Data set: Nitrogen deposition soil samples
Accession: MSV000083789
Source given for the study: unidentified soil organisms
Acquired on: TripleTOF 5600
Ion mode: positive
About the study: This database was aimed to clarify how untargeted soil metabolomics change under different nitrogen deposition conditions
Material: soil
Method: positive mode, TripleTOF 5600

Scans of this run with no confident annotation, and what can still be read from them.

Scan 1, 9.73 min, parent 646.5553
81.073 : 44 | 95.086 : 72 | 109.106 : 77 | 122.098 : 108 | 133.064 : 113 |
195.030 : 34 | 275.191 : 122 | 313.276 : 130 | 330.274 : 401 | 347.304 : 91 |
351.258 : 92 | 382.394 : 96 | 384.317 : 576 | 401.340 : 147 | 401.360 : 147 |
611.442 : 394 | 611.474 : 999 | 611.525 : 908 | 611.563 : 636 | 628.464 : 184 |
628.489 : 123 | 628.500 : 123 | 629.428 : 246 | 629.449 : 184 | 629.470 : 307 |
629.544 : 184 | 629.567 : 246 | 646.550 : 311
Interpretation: Fragments with one fitting formula: 122.098 C8H12N+, 95.086 C7H11+.

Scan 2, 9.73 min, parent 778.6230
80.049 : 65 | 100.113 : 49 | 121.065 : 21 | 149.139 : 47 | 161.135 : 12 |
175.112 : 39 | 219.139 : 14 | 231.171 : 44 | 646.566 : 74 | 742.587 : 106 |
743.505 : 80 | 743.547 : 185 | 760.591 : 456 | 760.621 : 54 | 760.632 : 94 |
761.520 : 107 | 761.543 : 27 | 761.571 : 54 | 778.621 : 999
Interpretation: Fragments with one fitting formula: 149.139 C5H17N4O+, 100.113 C6H14N+.

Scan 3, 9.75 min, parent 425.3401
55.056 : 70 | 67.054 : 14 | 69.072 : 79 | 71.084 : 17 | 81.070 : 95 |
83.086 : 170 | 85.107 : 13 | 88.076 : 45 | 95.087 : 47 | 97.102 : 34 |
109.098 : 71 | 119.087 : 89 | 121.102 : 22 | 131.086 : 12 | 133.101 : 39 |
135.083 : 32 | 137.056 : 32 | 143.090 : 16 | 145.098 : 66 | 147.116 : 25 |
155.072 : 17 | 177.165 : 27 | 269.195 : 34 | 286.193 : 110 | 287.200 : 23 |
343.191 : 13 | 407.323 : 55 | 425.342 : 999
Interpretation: Best ion formula, uncertain: C29H45O2+. This scan alone may not settle the call. Estimated probability 0.75.
Annotated peaks: m/z 425.342 C29H45O2+ precursor | m/z 287.200 C19H27O2+ | m/z 177.165 C13H21+ | m/z 147.116 C11H15+ | m/z 133.101 C10H13+ | m/z 131.086 C10H11+ | m/z 121.102 C9H13+ | m/z 119.087 C9H11+ | m/z 97.102 C7H13+ | m/z 95.087 C7H11+ | m/z 83.086 C6H11+ | m/z 81.070 C6H9+ | m/z 71.084 C5H11+ | m/z 67.054 C5H7+

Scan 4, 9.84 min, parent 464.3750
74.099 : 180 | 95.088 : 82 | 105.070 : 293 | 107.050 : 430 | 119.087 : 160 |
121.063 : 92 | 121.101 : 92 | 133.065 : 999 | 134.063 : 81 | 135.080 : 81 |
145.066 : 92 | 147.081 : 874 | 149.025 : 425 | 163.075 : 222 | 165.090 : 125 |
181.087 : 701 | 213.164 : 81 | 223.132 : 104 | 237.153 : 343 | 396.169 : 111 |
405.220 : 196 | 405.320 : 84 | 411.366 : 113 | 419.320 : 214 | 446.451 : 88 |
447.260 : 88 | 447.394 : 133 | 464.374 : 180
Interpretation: Best ion formula, uncertain: C28H50NO4+. Estimated probability 0.59.
Annotated peaks: m/z 464.374 C28H50NO4+ precursor | m/z 419.320 C26H43O4+ (C2H7N lost) | m/z 223.132 C13H19O3+ | m/z 213.164 C16H21+ | m/z 181.087 C10H13O3+ | m/z 163.075 C10H11O2+ | m/z 147.081 C10H11O+ | m/z 145.066 C10H9O+ | m/z 135.080 C9H11O+ | m/z 133.065 C9H9O+ | m/z 121.101 C9H13+ | m/z 119.087 C9H11+ | m/z 107.050 C7H7O+ | m/z 105.070 C8H9+

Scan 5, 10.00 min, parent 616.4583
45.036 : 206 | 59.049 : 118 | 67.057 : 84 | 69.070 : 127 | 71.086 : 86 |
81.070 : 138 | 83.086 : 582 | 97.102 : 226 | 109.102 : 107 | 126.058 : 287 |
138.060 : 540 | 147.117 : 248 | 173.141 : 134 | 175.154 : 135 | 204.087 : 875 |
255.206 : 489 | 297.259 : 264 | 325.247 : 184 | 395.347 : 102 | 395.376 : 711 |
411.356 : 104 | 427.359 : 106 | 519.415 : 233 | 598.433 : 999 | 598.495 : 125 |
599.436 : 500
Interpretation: Neutral losses: NH3 to 599.436. Fragments with one fitting formula: 147.117 C11H15+, 109.102 C8H13+, 97.102 C7H13+, 83.086 C6H11+, 81.070 C6H9+, 71.086 C5H11+, 69.070 C5H9+, 59.049 C3H7O+.

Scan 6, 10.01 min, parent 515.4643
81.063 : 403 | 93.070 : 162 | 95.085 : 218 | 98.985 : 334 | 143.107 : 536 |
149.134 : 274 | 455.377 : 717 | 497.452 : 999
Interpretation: Best ion formula, uncertain: C31H63O5+.

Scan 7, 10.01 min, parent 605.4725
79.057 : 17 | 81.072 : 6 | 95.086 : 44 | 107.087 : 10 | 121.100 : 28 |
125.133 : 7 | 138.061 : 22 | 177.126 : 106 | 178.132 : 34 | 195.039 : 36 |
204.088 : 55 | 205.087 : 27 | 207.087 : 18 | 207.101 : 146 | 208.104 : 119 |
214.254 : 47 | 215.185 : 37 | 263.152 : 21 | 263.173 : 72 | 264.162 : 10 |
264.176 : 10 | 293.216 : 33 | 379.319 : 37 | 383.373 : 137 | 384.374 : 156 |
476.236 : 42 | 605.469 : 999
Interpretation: Fragments with one fitting formula: 107.087 C8H11+, 95.086 C7H11+.

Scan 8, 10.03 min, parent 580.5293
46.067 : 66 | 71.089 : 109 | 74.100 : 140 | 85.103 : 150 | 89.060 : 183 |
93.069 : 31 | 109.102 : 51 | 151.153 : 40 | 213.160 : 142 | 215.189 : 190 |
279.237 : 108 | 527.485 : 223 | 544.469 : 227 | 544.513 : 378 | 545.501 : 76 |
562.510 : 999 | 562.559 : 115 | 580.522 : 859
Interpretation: Fragments with one fitting formula: 109.102 C8H13+, 89.060 C4H9O2+. Commonly read as 89.060 (polyethylene glycol unit), though other structures fit.

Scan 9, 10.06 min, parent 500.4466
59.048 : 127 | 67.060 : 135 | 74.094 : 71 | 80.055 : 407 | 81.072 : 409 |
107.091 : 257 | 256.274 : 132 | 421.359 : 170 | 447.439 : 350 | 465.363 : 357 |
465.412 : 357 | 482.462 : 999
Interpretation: Neutral losses: H2O + NH3 to 465.412. Fragments with one fitting formula: 59.048 C3H7O+.

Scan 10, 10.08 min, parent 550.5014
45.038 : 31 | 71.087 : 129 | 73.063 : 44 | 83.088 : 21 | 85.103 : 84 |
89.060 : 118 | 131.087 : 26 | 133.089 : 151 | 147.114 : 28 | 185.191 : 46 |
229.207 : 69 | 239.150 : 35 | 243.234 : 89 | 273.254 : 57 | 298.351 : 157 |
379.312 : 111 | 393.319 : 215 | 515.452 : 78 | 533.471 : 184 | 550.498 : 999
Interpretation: Fragments with one fitting formula: 131.087 C10H11+, 89.060 C4H9O2+, 85.103 C6H13+, 71.087 C5H11+. Commonly read as 89.060 (polyethylene glycol unit), though other structures fit.

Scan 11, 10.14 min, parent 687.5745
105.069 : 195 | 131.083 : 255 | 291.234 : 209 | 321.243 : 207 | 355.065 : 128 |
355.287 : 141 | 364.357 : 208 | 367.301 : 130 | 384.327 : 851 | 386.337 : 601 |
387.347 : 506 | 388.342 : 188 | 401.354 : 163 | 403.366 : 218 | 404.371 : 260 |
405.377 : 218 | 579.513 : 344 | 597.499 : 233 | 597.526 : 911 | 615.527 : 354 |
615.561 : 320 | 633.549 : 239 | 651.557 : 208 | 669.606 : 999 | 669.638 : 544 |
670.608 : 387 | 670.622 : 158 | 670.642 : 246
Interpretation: Neutral losses: 2 H2O to 651.557.

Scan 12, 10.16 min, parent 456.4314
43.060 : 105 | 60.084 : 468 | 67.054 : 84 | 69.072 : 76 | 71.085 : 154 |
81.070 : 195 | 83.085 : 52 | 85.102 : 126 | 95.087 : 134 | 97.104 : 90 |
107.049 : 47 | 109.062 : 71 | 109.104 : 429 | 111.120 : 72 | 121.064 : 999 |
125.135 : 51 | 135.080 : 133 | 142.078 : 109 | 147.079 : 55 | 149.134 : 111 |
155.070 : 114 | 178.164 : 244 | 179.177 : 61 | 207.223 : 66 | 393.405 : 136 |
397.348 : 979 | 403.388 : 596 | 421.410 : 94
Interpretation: Fragments with one fitting formula: 149.134 C11H17+, 95.087 C7H11+, 85.102 C6H13+, 83.085 C6H11+, 71.085 C5H11+, 69.072 C5H9+.

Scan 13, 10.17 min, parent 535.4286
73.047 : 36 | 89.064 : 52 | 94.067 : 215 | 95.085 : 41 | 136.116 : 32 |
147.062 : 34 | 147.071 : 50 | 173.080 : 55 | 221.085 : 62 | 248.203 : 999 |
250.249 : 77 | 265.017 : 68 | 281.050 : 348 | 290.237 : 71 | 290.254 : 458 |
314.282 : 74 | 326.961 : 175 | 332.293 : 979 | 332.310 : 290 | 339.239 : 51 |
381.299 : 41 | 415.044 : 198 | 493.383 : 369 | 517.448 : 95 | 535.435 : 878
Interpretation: Best ion formula, uncertain: C31H60NaO5+. This ion alone may not settle the call.

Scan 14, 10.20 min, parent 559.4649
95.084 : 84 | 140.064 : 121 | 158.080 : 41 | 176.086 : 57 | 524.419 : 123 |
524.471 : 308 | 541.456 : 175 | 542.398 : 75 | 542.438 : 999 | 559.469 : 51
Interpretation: Neutral losses: NH3 to 542.438, H2O to 541.456.

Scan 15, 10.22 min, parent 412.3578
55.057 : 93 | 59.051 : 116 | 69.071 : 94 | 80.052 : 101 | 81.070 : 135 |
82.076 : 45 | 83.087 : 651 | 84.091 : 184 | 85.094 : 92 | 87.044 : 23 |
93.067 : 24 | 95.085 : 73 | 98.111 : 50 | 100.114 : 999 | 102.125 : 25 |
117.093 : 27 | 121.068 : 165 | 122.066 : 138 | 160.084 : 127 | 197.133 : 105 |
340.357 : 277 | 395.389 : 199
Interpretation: Candidate ion formulas, none certain: C28H46NO+ 0.73. Top candidate: [M+H]+ of C28H45NO. If C28H46NO+: fragments: 197.133 C15H17+, 100.114 C6H14N+, 95.085 C7H11+, 83.087 C6H11+, 81.070 C6H9+, 69.071 C5H9+, 59.051 C3H7O+.

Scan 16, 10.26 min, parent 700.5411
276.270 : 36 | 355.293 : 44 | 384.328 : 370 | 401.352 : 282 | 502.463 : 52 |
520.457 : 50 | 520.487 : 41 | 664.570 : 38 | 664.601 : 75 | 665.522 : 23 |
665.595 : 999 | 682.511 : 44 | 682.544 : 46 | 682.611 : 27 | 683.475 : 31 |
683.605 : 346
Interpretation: Best ion formula, uncertain: C39H74NO9+. Much of the strong signal is not assigned to this ion.

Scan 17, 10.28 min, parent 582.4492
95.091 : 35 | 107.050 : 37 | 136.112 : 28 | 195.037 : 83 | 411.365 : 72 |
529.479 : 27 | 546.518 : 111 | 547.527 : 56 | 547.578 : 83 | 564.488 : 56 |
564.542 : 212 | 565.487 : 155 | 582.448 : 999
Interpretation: Best ion formula, uncertain: C32H65KNO5+. This ion alone may not settle the call.

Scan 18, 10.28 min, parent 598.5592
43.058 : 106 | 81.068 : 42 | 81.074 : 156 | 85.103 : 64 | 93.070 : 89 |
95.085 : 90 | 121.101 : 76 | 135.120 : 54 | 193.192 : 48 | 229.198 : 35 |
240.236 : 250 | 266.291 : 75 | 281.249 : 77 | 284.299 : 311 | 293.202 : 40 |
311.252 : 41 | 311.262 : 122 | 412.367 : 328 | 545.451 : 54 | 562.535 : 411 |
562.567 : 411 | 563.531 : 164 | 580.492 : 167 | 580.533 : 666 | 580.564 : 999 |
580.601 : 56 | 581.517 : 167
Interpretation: Neutral losses: 2 H2O to 562.535. Fragments with one fitting formula: 85.103 C6H13+.

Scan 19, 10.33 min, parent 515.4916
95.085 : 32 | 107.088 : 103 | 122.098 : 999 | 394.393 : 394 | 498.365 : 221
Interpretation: Candidate ion formulas, none certain: C34H63N2O+ 0.31. Fragments with one fitting formula: 122.098 C8H12N+.
